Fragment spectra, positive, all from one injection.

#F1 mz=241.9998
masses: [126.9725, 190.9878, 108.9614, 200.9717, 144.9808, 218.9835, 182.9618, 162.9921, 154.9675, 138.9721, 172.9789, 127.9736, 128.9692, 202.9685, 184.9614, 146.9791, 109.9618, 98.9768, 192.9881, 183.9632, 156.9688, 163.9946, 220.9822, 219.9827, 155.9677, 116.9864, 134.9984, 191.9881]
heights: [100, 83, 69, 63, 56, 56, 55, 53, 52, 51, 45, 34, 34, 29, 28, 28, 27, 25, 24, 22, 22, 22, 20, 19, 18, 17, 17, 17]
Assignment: Likely inorganic or metal-containing ion. Elutes at 0.2 min.

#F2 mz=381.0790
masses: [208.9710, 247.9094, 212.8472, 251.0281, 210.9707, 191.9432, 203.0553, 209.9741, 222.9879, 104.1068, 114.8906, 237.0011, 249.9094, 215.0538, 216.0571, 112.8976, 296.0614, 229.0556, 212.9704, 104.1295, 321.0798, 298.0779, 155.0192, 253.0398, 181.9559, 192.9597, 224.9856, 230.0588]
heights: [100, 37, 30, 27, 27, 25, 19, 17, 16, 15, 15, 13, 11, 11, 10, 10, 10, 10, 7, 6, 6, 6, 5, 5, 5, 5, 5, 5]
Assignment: Likely inorganic or metal-containing ion. A better scan would help confirm this. Elutes at 0.3 min.

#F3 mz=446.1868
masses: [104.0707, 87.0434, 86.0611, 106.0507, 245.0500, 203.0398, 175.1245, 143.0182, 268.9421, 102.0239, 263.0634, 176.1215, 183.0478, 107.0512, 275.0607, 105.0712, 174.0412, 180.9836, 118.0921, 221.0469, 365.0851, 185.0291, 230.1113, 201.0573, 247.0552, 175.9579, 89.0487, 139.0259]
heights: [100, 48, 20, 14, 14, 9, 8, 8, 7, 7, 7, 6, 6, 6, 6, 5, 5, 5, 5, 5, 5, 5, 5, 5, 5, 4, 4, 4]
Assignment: Ion formula probably C16H32NO13+. Elutes at 0.3 min.
Peak formulas, by exact mass: 275.0607 C7H15O11+; 245.0500 C6H13O10+; 203.0398 C4H11O9+; 185.0291 C4H9O8+; 143.0182 C2H7O7+; 87.0434 C4H7O2+

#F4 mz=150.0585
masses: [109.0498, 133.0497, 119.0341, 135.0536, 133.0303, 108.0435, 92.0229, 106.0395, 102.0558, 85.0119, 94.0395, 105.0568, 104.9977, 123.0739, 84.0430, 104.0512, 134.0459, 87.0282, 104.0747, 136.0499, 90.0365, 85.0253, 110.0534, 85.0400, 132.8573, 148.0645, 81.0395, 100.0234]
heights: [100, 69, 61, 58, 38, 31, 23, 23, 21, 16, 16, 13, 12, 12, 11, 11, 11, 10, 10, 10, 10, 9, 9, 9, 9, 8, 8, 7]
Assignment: Ion formula probably C5H12NO2S+. A better scan would help confirm this. Some main peaks are unassigned, so the spectrum may be mixed. Elutes at 0.4 min.

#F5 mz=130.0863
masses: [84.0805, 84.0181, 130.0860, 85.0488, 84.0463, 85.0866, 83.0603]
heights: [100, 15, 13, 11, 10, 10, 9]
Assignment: Ion C6H12NO2+, likely [M+H]+ of C6H11NO2; structure open. Class: Carboxylic acids and derivatives. A better scan would help confirm this. Elutes at 0.4 min.
Peak formulas, by exact mass: 130.0860 C6H12NO2+ precursor; 84.0805 C5H10N+
Possible structures for C6H11NO2 [M+H]+ (probability): Pipecolic acid, O=C(O)C1CCCCN1 (0.15); N-Methyl-L-proline, CN1CCCC1C(=O)O (0.05); cycloleucine, NC1(C(=O)O)CCCC1 (0.04); none of these (0.76)

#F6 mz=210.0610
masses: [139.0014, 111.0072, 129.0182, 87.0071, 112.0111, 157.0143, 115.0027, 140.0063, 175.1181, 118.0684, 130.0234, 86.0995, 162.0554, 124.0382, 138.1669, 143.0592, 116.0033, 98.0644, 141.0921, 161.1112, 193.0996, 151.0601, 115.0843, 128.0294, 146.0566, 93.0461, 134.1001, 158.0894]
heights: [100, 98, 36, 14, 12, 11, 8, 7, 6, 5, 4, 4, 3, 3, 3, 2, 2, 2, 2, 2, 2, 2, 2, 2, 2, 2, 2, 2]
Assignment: The ion is C6H12NO7+. A better scan would help confirm this. Elutes at 0.5 min.
Peak formulas, by exact mass: 129.0182 C5H5O4+; 115.0027 C4H3O4+; 111.0072 C5H3O3+; 87.0071 C3H3O3+

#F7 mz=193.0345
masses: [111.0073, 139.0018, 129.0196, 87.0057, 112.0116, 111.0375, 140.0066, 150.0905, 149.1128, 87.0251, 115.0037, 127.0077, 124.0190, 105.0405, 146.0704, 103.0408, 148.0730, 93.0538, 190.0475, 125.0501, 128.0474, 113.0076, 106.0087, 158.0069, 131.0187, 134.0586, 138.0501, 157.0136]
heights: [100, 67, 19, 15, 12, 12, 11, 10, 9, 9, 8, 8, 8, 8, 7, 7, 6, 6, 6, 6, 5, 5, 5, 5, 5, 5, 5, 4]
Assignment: Likely Citric acid, O=C(O)CC(O)(CC(=O)O)C(=O)O (C6H8O7, [M+H]+). A better scan would help confirm this. Elutes at 0.5 min.
Peak formulas, by exact mass: 157.0136 C6H5O5+; 113.0076 CH5O6+; 111.0073 C5H3O3+; 93.0538 C3H9O3+
Possible structures for C6H8O7 [M+H]+ (probability): Citric acid, O=C(O)CC(O)(CC(=O)O)C(=O)O (0.81); none of these (0.19)

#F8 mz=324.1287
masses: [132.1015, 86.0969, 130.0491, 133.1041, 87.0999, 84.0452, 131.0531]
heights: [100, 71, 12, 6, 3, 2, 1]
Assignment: Formula candidates: C12H22NO9+ 0.84. Under C12H22NO9+: fragments: 132.1015 C6H14NO2+, 130.0491 C5H8NO3+, 86.0969 C5H12N+. Elutes at 0.5 min.

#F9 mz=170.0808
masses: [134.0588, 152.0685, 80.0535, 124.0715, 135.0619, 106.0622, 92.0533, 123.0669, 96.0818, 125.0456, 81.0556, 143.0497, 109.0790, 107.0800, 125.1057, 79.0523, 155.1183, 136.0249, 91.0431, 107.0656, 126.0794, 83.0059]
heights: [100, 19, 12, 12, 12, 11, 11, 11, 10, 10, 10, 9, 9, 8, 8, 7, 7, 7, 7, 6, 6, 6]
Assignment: Mass differences fit 2 H2O to 134.0588. Formula candidates: C8H12NO3+ 0.11. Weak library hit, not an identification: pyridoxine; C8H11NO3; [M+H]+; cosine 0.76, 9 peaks. Elutes at 0.5 min.

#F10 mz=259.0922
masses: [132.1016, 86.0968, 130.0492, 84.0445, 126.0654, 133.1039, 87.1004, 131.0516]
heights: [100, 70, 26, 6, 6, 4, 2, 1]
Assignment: The ion is C10H15N2O6+. Elutes at 0.5 min.

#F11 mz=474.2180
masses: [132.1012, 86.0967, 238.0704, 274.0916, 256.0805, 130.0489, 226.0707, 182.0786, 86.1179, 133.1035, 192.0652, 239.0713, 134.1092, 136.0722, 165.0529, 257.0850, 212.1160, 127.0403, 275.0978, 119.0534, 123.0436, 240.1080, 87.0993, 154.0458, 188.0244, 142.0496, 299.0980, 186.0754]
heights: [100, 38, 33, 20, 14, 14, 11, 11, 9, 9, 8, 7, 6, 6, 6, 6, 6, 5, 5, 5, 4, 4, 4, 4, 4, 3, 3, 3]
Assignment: Fragments with one fitting formula: 130.0489 C5H8NO3+, 86.0967 C5H12N+. Commonly read as 86.0967 (leucine or isoleucine immonium), though other structures fit. Elutes at 0.6 min.

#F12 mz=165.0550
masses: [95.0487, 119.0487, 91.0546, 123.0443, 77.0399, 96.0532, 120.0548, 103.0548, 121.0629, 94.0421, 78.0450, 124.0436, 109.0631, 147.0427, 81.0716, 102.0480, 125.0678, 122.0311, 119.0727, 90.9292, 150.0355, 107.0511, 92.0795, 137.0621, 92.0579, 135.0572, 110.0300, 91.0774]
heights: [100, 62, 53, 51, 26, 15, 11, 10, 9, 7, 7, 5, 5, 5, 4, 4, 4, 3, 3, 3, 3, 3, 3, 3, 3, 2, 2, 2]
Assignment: The ion is C9H9O3+. A better scan would help confirm this. Elutes at 0.6 min.
Peak formulas, by exact mass: 123.0443 C7H7O2+; 119.0487 C8H7O+; 103.0548 C8H7+; 95.0487 C6H7O+; 91.0546 C7H7+

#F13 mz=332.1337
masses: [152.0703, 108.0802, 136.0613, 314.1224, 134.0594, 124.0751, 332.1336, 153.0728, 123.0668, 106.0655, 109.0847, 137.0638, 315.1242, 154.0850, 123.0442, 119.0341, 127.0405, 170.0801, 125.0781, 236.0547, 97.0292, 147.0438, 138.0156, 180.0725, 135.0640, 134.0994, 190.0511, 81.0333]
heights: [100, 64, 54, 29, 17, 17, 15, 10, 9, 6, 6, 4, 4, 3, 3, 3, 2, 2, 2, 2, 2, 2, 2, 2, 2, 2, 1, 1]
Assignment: Tentatively Pyridoxine + O-Hex, Cc1ncc(COC2OC(CO)C(O)C(O)C2O)c(CO)c1O or a related isomer (C14H21NO8, [M+H]+). Elutes at 0.6 min.
Peak formulas, by exact mass: 332.1336 C14H22NO8+ precursor; 314.1224 C14H20NO7+; 152.0703 C8H10NO2+; 134.0594 C8H8NO+; 124.0751 C7H10NO+; 108.0802 C7H10N+; 106.0655 C7H8N+
Possible structures for C14H21NO8 [M+H]+ (probability): Pyridoxine + O-Hex, Cc1ncc(COC2OC(CO)C(O)C(O)C2O)c(CO)c1O (0.15); Cc1ncc(COCC2OC(O)C(O)C(O)C2O)c(CO)c1O (0.08); Cc1ncc(COC2(CO)OC(CO)C(O)C2O)c(CO)c1O (0.04); none of these (0.73)

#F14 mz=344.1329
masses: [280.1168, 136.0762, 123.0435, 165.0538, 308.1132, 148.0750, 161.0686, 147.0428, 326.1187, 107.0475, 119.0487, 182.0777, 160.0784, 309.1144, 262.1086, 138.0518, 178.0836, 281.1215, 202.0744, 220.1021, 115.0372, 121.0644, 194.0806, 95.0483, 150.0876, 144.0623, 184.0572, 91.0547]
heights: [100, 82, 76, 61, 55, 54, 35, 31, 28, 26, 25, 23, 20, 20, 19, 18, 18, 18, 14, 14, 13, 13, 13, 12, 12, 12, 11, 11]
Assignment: [M+H]+ of C15H21NO8; probably N-Fructosyl tyrosine, O=C(O)C(Cc1ccc(O)cc1)NCC1(O)OC(CO)C(O)C1O or a near isomer. Class: Carboxylic acids and derivatives. Elutes at 0.7 min.
Peak formulas, by exact mass: 308.1132 C15H18NO6+; 280.1168 C14H18NO5+; 194.0806 C10H12NO3+; 165.0538 C9H9O3+; 148.0750 C9H10NO+; 147.0428 C9H7O2+; 136.0762 C8H10NO+; 123.0435 C7H7O2+; 121.0644 C8H9O+; 119.0487 C8H7O+; 95.0483 C6H7O+; 91.0547 C7H7+
Possible structures for C15H21NO8 [M+H]+ (probability): N-(1-deoxy-fructopyranos-1-yl)-tyrosine betaine, O=C(O)C(Cc1ccc(O)cc1)NCC1(O)OCC(O)C(O)C1O (0.16); N-Fructosyl tyrosine, O=C(O)C(Cc1ccc(O)cc1)NCC1(O)OC(CO)C(O)C1O (0.16); O=C(O)C(Cc1ccc(O)cc1)NCC(=O)C(O)C(O)C(O)CO (0.04); none of these (0.64)

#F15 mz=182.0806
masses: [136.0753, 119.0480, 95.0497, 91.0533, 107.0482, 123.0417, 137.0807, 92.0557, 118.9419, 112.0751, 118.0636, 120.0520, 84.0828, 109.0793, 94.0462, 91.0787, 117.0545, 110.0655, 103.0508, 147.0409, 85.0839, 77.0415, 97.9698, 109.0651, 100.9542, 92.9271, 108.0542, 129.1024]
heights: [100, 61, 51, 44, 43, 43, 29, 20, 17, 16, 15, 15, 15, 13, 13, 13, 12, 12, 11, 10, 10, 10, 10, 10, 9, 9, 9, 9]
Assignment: Likely Tyrosine, NC(Cc1ccc(O)cc1)C(=O)O (C9H11NO3, [M+H]+). Class: Carboxylic acids and derivatives. A better scan would help confirm this. Elutes at 0.8 min.
Peak formulas, by exact mass: 136.0753 C8H10NO+ tyrosine immonium; 119.0480 C8H7O+; 117.0545 C5H9O3+; 112.0751 C6H10NO+; 109.0651 C7H9O+ (piece *Cc1ccc(O)cc1); 107.0482 C7H7O+ hydroxybenzyl; 95.0497 C6H7O+ (piece *c1ccc(O)cc1); 91.0533 C7H7+ benzyl/tropylium
Possible structures for C9H11NO3 [M+H]+ (probability): Tyrosine, NC(Cc1ccc(O)cc1)C(=O)O (0.84); none of these (0.16)

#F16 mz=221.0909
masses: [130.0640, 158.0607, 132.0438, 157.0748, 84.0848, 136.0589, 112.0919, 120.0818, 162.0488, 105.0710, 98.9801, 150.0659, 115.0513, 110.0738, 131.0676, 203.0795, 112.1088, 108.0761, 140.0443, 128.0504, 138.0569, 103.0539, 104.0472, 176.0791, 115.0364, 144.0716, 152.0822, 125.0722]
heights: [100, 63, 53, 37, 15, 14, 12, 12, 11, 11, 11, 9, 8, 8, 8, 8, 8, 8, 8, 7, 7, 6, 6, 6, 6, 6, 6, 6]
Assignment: Ion C11H13N2O3+, likely [M+H]+ of C11H12N2O3; structure open. A better scan would help confirm this. Elutes at 0.8 min.
Peak formulas, by exact mass: 158.0607 C10H8NO+; 157.0748 C10H9N2+; 132.0438 C8H6NO+; 130.0640 C9H8N+; 103.0539 C8H7+
Possible structures for C11H12N2O3 [M+H]+ (probability): Oxindolylalanine, NC(CC1C(=O)Nc2ccccc21)C(=O)O (0.31); 2-amino-3-(3-hydroxyindol-3-yl)propanoic acid, NC(CC1(O)C=Nc2ccccc21)C(=O)O (0.04); 2-(3-amino-2-oxo-3,4-dihydro-1H-quinolin-4-yl)acetic acid, NC1C(=O)Nc2ccccc2C1CC(=O)O (0.03); none of these (0.62)

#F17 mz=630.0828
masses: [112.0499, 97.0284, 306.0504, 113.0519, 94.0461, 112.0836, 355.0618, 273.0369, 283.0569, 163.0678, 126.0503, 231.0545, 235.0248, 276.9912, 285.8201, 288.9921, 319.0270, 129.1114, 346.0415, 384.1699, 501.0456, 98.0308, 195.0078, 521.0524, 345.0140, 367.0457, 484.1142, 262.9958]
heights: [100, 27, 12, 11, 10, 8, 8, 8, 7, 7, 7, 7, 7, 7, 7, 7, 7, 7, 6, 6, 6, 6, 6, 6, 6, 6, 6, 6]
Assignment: Ion C18H26N5O16P2+, likely [M+H]+ of C18H25N5O16P2; structure open. Elutes at 0.9 min.
Peak formulas, by exact mass: 112.0499 C4H6N3O+; 97.0284 C5H5O2+
Possible structures for C18H25N5O16P2 [M+H]+ (probability): Nc1ccn(C2OC(COP(=O)(O)OP(=O)(O)OCC3OC(n4ccc(=O)[nH]c4=O)C(O)C3O)C(O)C2O)c(=O)n1 (0.10); Nc1ccn(C2OC(COP(=O)(O)O)C(OP(=O)(O)OCC3OC(n4ccc(=O)[nH]c4=O)C(O)C3O)C2O)c(=O)n1 (0.05); Nc1ccn(C2OC(COP(=O)(O)O)C(O)C2OP(=O)(O)OCC2OC(n3ccc(=O)[nH]c3=O)C(O)C2O)c(=O)n1 (0.04); Nc1ccn(C2OC(COP(=O)(O)OC3C(COP(=O)(O)O)OC(n4ccc(=O)[nH]c4=O)C3O)C(O)C2O)c(=O)n1 (0.03); none of these (0.78)

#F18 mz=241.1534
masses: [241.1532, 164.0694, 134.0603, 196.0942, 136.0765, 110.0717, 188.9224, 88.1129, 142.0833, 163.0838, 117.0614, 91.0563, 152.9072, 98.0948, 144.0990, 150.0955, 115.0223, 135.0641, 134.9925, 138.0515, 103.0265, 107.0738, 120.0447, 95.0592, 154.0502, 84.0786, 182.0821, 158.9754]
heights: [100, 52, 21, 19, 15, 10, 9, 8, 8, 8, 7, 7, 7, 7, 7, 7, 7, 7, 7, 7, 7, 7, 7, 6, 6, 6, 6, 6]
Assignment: Ion formula probably C12H21N2O3+. A better scan would help confirm this. Elutes at 0.9 min.

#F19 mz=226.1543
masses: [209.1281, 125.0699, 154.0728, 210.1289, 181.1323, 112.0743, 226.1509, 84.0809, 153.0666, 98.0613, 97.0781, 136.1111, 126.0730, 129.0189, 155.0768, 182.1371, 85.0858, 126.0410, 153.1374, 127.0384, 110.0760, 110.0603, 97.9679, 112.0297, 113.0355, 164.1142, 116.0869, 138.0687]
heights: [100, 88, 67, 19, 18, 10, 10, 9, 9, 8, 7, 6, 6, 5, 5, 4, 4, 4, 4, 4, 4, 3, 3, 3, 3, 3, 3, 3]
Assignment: Ion formula probably C11H20N3O2+. A better scan would help confirm this. Elutes at 1.0 min.
Peak formulas, by exact mass: 209.1281 C11H17N2O2+; 181.1323 C10H17N2O+; 154.0728 C7H10N2O2+•; 153.1374 C9H17N2+; 136.1111 C9H14N+; 125.0699 C6H9N2O+; 84.0809 C5H10N+

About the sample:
Sample origin: Solanum tuberosum
Acquired on: maXis Impact
Preparation in this study: Potato samples processed by six cooking methods, extracted, 5 ul injected on C18 reversed-phase UHPLC, Bruker maXis Impact, positive-mode LC-MS/MS.
Study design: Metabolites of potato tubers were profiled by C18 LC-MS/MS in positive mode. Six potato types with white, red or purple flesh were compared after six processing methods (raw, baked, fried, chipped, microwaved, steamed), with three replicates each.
Sample metadata: method: C18 reversed-phase, positive polarity, maXis Impact; strain: Atlantic; treatment: Steamed; flesh color: White; material: potato tuber
Project: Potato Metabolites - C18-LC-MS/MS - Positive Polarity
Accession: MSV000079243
